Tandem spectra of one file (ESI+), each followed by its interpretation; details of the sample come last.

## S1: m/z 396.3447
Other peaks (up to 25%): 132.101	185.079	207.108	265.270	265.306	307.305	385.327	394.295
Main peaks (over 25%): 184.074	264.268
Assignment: Ranked ion formulas (unconfirmed): C24H46NO3+ (32% of fragment height). RT 782 s.

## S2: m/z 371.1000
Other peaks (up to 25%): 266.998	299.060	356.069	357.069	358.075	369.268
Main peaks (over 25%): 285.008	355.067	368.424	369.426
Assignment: Likely siloxane background ion. This scan alone may not settle the call. RT 788 s.

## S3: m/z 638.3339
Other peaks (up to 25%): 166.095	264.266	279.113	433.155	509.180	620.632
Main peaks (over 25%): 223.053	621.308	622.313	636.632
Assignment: Mass differences fit NH3 to 621.308. RT 800 s.

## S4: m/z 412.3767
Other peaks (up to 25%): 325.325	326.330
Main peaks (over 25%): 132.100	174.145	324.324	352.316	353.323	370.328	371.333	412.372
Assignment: Ranked ion formulas (unconfirmed): C25H50NO3+ (40% of fragment height). Mass differences fit C3H6 to 370.328. RT 806 s.

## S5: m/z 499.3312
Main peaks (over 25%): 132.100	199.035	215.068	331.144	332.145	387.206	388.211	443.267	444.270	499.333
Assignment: Ranked ion formulas (unconfirmed): C26H48N2O5P+ (84% of fragment height). Mass differences fit C4H8 to 443.267. RT 808 s.

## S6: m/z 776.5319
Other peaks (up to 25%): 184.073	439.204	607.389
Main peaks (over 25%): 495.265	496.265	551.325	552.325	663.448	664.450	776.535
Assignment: No confident match or formula. RT 825 s.

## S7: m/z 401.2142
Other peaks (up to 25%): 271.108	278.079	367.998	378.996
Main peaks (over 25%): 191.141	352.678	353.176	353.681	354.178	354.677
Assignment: No confident match or formula. RT 828 s.

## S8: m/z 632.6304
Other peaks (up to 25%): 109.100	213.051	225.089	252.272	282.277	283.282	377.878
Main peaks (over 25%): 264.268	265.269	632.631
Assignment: A weak lead: Cer 42:1;O2, C42H83NO3, [M+H-H2O]+. RT 831 s.
Peaks:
109.100 C8H13+
264.268 C18H34N+
282.277 C18H36NO+
632.631 C42H82NO2+ precursor

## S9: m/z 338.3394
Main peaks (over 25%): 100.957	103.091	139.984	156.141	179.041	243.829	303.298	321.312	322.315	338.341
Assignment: Mass differences fit NH3 to 321.312, H2O + NH3 to 303.298. RT 833 s.

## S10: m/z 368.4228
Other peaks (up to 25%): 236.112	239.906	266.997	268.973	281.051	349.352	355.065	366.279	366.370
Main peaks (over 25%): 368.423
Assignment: No annotation. RT 842 s.

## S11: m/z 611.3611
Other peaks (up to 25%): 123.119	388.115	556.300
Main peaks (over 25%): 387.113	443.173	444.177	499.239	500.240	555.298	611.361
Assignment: Mass differences fit C4H8 to 555.298. RT 843 s.

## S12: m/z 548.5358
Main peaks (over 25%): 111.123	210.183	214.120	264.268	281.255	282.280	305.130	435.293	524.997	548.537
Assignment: Ion formula probably C36H70NO2+. This scan alone may not settle the call. Some main peaks are unassigned, so the spectrum may be mixed. RT 845 s.

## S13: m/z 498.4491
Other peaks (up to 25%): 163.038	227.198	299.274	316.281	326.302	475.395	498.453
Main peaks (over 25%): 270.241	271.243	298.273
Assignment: Ion formula probably C30H60NO4+. This scan alone may not settle the call. RT 849 s.
Peaks:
227.198 C14H27O2+
270.241 C16H32NO2+
298.273 C18H36NO2+
316.281 C18H38NO3+ loss of C12H22O
326.302 C20H40NO2+ loss of C10H20O2
498.453 C30H60NO4+ precursor

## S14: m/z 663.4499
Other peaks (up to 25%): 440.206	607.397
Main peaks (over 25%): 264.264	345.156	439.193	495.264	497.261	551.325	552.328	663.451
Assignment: Ion formula probably C42H64O4P+. This scan alone may not settle the call. RT 862 s.

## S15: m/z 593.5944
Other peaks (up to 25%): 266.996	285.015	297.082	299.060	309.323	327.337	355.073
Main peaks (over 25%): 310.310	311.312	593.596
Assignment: Likely siloxane background ion. This scan alone may not settle the call. RT 867 s.

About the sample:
Source given for the study: mixed oral bacterial isolates
MS platform: maXis
Material: biofilm extract
Medium: SHI medium with sucrose
Dataset: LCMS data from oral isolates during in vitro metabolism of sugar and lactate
